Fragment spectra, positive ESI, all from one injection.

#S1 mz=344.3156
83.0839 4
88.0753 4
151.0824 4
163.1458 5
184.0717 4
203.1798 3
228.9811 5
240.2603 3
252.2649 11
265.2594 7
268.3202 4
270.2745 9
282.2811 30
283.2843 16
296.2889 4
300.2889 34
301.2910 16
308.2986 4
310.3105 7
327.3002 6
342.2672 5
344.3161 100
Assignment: Composition C20H42NO3+; not identified further. Observed at 451 s.

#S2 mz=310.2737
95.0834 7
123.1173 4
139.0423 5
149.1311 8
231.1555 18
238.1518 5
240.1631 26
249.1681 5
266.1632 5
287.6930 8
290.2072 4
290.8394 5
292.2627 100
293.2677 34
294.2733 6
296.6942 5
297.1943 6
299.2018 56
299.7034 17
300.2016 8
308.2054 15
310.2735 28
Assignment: Composition C19H36NO2+; not identified further. Much of the strong signal is not assigned to this ion. Observed at 515 s.

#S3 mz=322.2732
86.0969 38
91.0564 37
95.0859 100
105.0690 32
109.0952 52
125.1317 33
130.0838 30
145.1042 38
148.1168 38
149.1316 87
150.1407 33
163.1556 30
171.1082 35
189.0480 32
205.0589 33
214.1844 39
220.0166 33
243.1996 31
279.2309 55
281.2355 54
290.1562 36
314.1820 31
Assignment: Composition C20H36NO2+; not identified further. Observed at 475 s.

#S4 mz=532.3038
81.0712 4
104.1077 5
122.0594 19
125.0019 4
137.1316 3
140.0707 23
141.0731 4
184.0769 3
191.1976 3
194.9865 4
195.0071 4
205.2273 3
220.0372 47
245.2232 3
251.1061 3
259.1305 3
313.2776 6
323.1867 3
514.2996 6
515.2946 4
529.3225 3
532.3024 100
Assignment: Fragments with one fitting formula: 140.0707 C7H10NO2+, 137.1316 C10H17+, 104.1077 C5H14NO+. Formula: undetermined. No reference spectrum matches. Observed at 458 s.

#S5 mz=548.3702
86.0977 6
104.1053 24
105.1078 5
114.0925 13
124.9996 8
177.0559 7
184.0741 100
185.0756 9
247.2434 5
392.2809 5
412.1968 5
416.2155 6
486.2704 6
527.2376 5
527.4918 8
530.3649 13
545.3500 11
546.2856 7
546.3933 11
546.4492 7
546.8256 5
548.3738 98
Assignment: Tentatively the lipid LPC 20:2 (C28H54NO7P, [M+H]+). Estimated probability 0.64. Observed at 481 s.
Fragment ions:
- m/z 124.9996 C2H6O4P+
- m/z 184.0741 C5H15NO4P+
- m/z 247.2434 C18H31+
- m/z 548.3738 precursor

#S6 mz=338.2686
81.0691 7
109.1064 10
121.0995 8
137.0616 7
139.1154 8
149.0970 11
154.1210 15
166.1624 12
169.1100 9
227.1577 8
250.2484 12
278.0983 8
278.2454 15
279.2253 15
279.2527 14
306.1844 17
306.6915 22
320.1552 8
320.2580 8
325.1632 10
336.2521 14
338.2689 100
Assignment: Ion formula probably C20H36NO3+. Observed at 497 s.

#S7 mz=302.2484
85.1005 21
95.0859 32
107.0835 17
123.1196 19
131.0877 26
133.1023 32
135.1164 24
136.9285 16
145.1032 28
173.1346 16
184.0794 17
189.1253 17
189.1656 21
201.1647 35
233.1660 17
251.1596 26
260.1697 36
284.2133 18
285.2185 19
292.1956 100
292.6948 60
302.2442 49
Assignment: Fragments with one fitting formula: 135.1164 C10H15+, 95.0859 C7H11+, 85.1005 C6H13+. Formula: undetermined. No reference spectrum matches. Observed at 500 s.

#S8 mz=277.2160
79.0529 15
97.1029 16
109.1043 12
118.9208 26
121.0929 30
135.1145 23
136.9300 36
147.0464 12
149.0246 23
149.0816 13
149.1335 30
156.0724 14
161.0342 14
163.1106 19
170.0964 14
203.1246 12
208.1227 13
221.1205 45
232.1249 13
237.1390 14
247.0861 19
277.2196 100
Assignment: Formula: undetermined. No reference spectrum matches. Observed at 423 s.

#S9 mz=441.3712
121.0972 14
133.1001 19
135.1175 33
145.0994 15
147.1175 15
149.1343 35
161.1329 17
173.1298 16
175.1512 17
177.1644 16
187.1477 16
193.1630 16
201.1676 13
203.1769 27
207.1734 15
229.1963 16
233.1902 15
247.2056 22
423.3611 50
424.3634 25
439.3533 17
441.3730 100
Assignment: Composition C30H49O2+; not identified further. Observed at 489 s.

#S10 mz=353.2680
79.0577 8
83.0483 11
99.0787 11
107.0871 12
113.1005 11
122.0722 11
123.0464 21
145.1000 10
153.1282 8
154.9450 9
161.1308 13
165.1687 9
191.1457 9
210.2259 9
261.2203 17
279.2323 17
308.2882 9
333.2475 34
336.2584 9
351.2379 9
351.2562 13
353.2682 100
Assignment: Ion formula probably C21H37O4+. This scan alone may not settle the call. Observed at 450 s.

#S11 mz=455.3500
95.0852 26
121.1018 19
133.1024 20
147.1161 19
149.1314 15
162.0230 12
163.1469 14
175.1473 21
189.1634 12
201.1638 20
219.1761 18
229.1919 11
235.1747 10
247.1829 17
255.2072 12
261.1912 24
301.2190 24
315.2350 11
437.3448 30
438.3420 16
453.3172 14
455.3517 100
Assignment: Ion formula probably C30H47O3+. Observed at 496 s.

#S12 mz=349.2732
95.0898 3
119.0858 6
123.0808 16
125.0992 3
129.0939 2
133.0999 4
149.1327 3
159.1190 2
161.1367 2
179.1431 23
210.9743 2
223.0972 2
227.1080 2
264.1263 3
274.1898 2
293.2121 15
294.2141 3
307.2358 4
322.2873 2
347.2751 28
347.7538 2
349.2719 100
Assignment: Ion formula probably C22H37O3+. Estimated probability 0.83. Observed at 514 s.
Fragment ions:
- m/z 119.0858 C9H11+
- m/z 123.0808 C8H11O+
- m/z 149.1327 C11H17+
- m/z 179.1431 C12H19O+ (C10H18O2 lost)
- m/z 293.2121 C18H29O3+ (C4H8 lost)
- m/z 349.2719 precursor

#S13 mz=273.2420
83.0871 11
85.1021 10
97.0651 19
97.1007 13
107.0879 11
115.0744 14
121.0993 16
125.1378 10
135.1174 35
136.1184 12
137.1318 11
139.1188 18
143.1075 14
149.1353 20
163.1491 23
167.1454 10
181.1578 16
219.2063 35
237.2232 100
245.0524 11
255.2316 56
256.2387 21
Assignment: Composition C16H33O3+; not identified further. Observed at 436 s.

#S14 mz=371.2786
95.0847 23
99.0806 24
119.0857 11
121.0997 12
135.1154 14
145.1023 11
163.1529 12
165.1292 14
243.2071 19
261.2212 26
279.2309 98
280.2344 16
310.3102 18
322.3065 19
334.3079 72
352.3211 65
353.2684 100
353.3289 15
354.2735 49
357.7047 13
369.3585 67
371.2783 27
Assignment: Probably MG 18:2;O, C21H38O5, as [M+H]+. Observed at 455 s.

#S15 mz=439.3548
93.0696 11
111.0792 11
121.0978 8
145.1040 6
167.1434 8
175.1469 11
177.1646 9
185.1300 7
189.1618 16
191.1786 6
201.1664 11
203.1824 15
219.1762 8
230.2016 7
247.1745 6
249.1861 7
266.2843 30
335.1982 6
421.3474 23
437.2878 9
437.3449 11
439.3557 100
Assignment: Composition C30H47O2+; not identified further. This scan alone may not settle the call. Observed at 479 s.

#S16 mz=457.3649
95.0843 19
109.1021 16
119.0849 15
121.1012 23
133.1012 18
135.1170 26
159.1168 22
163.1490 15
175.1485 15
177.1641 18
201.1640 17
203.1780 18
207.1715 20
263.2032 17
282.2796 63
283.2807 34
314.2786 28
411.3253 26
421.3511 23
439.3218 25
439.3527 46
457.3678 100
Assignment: Composition C30H49O3+; not identified further. This scan alone may not settle the call. Observed at 431 s.

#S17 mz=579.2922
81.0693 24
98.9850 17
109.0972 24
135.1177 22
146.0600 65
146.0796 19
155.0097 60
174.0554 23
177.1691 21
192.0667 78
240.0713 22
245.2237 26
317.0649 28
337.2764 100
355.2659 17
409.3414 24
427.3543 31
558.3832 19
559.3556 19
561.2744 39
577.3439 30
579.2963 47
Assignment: Ion formula probably C27H48O11P+. This ion alone may not settle the call. Much of the strong signal is not assigned to this ion. Observed at 424 s.

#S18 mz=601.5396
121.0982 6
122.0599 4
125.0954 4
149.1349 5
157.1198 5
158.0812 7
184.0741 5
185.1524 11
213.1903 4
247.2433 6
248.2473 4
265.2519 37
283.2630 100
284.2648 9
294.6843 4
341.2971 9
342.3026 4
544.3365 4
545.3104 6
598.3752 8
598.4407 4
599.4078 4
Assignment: Ion formula probably C36H73O6+. Likely class: Fatty Acyls. Estimated probability 0.83. Observed at 508 s.
Fragment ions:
- m/z 125.0954 C8H13O+
- m/z 247.2433 C18H31+
- m/z 265.2519 C18H33O+
- m/z 283.2630 C18H35O2+

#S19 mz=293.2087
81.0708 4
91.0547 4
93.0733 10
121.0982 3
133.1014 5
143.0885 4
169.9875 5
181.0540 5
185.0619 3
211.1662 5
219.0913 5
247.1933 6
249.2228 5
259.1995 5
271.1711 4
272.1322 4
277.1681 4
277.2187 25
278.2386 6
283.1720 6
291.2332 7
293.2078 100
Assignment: Fragments with one fitting formula: 91.0547 C7H7+, 81.0708 C6H9+. Formula: undetermined. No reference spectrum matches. Observed at 477 s.

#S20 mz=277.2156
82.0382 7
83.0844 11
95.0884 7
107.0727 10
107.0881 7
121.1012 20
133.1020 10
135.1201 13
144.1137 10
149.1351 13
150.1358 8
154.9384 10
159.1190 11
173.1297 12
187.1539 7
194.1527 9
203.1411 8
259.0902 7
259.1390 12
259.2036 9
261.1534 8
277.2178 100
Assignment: Composition C18H29O2+; not identified further. Observed at 470 s.

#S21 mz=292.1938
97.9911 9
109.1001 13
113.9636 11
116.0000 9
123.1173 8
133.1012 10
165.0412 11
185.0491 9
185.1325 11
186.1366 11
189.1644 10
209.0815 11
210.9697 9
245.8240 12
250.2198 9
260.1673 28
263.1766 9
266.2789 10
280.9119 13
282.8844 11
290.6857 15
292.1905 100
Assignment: Mass differences fit CH4O to 260.1673. Formula: undetermined. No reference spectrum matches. Observed at 502 s.

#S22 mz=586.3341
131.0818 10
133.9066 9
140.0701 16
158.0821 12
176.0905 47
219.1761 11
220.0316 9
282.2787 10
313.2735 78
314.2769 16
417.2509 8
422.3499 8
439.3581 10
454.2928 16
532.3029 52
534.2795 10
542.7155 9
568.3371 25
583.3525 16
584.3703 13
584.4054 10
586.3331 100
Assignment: C26H53NO11P+; most likely C26H52NO11P as [M+H]+. No structure assigned. This scan alone may not settle the call. Estimated probability 0.74. Observed at 442 s.
Fragment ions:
- m/z 140.0701 C7H10NO2+
- m/z 158.0821 C7H12NO3+
- m/z 282.2787 C18H36NO+
- m/z 313.2735 C19H37O3+
- m/z 422.3499 C22H48NO6+ (C4H5O5P lost)
- m/z 454.2928 C21H45NO7P+ (C5H8O4 lost)
- m/z 532.3029 C26H47NO8P+ (3 H2O lost)
- m/z 534.2795 C25H45NO9P+ (CH8O2 lost)
- m/z 586.3331 precursor

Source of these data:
Sample origin: Mus musculus
Acquired on: maXis
Treatment: normal chow diet
Extract: ethanol-water (9:1)
Strain: FVB
Method: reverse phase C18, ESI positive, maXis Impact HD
Antibiotics: none
Time: 2-3 months
Material: feces
Study: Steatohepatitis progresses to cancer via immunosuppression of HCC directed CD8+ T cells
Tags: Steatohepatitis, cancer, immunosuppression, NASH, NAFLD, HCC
